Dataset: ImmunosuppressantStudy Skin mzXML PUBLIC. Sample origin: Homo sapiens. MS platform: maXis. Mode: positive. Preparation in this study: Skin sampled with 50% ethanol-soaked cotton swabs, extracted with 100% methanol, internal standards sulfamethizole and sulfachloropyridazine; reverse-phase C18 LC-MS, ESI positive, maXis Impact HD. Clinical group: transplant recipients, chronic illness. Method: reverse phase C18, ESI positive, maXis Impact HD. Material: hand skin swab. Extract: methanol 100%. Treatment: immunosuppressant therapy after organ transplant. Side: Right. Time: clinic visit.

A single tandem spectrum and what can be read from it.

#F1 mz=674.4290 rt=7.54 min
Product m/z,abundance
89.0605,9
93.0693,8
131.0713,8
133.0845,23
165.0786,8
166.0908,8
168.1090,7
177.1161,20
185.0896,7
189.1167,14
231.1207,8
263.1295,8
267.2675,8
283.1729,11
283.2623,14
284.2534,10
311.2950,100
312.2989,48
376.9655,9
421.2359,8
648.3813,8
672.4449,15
Low-mass fragments fit 131.0713 C6H11O3+, 93.0693 C7H9+, 89.0605 C4H9O2+.
